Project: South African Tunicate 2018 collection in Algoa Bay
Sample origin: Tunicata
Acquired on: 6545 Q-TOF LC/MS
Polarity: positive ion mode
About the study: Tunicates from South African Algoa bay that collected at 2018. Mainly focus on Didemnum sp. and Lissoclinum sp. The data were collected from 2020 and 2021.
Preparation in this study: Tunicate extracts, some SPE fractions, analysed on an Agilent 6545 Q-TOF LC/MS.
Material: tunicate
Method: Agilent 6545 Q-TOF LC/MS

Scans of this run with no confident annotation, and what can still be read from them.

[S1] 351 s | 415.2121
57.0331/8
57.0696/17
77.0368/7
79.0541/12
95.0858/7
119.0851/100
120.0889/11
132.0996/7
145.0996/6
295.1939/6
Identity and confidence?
Ion C24H31O6+, likely [M+H]+ of C24H30O6; structure open. Estimated probability 0.79.
Structure candidates for C24H30O6 [M+H]+, most likely first: Austinoneol, C=C1C2(C)CC3=C(C)C4(C=CC(=O)OC4(C)C)CCC3(C)C1(C(=O)OC)C(=O)C2O (0.31); other (0.69)
Annotated peaks: 57.0331: C3H5O+; 57.0696: C4H9+; 79.0541: C6H7+; 95.0858: C7H11+; 119.0851: C9H11+

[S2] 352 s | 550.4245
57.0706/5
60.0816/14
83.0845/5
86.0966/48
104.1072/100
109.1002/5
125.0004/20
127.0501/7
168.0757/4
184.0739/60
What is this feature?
Probably LPC O-21:1, C29H60NO6P, as [M+H]+. Estimated probability 0.77.
Annotated peaks: 57.0706: C4H9+; 60.0816: C3H10N+; 86.0966: C5H12N+; 104.1072: C5H14NO+; 109.1002: C8H13+; 125.0004: C2H6O4P+

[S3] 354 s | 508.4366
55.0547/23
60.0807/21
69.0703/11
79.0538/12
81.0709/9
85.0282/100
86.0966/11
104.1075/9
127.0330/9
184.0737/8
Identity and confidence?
Tentatively the lipid CAR 24:2 (C31H57NO4, [M+H]+). Estimated probability 0.66.
Annotated peaks: 55.0547: C4H7+; 60.0807: C3H10N+; 69.0703: C5H9+; 79.0538: C6H7+; 85.0282: C4H5O2+; 86.0966: C5H12N+; 104.1075: C5H14NO+

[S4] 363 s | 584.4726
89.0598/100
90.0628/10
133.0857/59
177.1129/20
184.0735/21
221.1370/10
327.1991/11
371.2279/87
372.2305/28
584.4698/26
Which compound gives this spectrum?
[M+NH4]+ of C30H62O9; a weak lead is CCCCCCCCCCCCCCOCCOCCOCCOCCOCCOCCOCCOCCO or something close to it. Likely class: Organooxygen compounds. This scan alone may not settle the call. Estimated probability 0.54.
Structure candidates for C30H62O9 [M+NH4]+, most likely first: CCCCCCCCCCCCCCOCCOCCOCCOCCOCCOCCOCCOCCO (0.54); other (0.46)
Annotated peaks: 89.0598: C4H9O2+; 133.0857: C6H13O3+; 177.1129: C8H17O4+; 371.2279: C16H35O9+; 584.4698: precursor

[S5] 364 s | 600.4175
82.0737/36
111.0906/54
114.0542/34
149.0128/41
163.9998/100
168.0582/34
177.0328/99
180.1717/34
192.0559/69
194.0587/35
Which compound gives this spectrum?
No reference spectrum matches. No confident formula. By mass alone: 114.0542 C5H8NO2+.

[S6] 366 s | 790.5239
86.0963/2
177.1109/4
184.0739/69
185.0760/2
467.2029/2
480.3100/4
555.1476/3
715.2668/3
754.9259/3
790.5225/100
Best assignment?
Ion formula probably C41H77NO11P+. Estimated probability 0.68.
Structure candidates for C41H77NO11P [M+H]+, most likely first: CCCCCCCCCCCCCCC(=O)OCC(COP(=O)(O)OCC[N+](C)(C)C)OC(=O)CC=CCC1C(O)CC(O)C1C=CC(O)CCCCC (0.10); CCCCCCCCCCCCCCC(=O)OC(COC(=O)CC=CCC1C(O)CC(O)C1C=CC(O)CCCCC)COP(=O)(O)OCC[N+](C)(C)C (0.10); CCCCCCCCCCCCCCCC(=O)OCC(COP(=O)(O)OCC[N+](C)(C)C)OC(=O)CCCCCCCC(C=CC=O)OC1CCCCO1 (0.04); other (0.76)
Annotated peaks: 480.3100: C23H47NO7P+; 790.5225: precursor

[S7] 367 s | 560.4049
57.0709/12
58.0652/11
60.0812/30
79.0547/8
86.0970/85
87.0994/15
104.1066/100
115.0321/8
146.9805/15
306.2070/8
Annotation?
Ion C28H60NNaO6P+, likely [M+Na]+ of C28H60NO6P; structure open. Another ion of the same compound would help confirm this. Estimated probability 0.79.
Annotated peaks: 58.0652: C3H8N+; 60.0812: C3H10N+; 79.0547: C6H7+; 86.0970: C5H12N+; 104.1066: C5H14NO+

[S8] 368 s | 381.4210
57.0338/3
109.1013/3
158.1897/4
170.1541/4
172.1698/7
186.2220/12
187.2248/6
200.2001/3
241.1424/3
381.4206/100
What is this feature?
Ion formula probably C25H53N2+. This scan alone may not settle the call.

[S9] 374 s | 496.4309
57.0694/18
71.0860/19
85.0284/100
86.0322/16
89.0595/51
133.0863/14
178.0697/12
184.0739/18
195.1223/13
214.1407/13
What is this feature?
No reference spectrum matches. No confident formula. By mass alone: 133.0863 C6H13O3+, 89.0595 C4H9O2+, 85.0284 C4H5O2+, 71.0860 C5H11+, 57.0694 C4H9+. Often a marker: 89.0595 (polyethylene glycol unit); isomers are possible.

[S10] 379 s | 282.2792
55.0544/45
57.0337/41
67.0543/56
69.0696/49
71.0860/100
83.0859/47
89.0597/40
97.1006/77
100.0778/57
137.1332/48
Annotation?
Ion C18H36NO+, likely [M+H]+ of C18H35NO; structure open. Estimated probability 0.85.
Annotated peaks: 55.0544: C4H7+; 57.0337: C3H5O+; 67.0543: C5H7+; 69.0696: C5H9+; 71.0860: C5H11+; 83.0859: C6H11+; 97.1006: C7H13+; 137.1332: C10H17+

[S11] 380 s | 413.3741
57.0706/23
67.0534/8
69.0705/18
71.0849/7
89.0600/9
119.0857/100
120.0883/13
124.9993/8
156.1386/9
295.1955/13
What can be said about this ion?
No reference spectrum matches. Tentative formulas, best first: C24H49N2O3+ (48% of fragment height). By mass alone: 156.1386 C9H18NO+, 119.0857 C9H11+, 89.0600 C4H9O2+, 71.0849 C5H11+, 69.0705 C5H9+.

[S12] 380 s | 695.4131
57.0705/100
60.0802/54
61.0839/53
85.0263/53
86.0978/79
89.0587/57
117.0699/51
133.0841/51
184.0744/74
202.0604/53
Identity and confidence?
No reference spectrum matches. No confident formula. By mass alone: 117.0699 C9H9+, 60.0802 C3H10N+, 57.0705 C4H9+.

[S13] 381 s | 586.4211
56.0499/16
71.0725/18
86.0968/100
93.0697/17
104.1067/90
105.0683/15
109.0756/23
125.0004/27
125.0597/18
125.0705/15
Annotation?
Tentatively the lipid LPC O-22:1 (C30H62NO6P, [M+Na]+). This scan alone may not settle the call. Estimated probability 0.70.
Annotated peaks: 56.0499: C3H6N+; 86.0968: C5H12N+; 93.0697: C7H9+; 104.1067: C5H14NO+; 125.0597: C7H9O2+

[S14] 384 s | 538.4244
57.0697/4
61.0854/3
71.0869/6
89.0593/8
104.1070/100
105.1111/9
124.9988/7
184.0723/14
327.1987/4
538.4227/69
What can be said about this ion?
Ion C28H61NO6P+, likely [M+H]+ of C28H60NO6P; structure open. This scan alone may not settle the call. Estimated probability 0.85.
Annotated peaks: 57.0697: C4H9+; 104.1070: C5H14NO+; 124.9988: C2H6O4P+; 538.4227: precursor

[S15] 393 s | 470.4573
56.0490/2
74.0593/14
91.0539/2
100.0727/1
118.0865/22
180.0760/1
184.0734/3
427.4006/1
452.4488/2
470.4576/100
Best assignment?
Ion formula probably C29H60NO3+. Estimated probability 0.84.
Annotated peaks: 56.0490: C3H6N+; 74.0593: C3H8NO+; 91.0539: C7H7+; 118.0865: C5H12NO2+; 470.4576: precursor
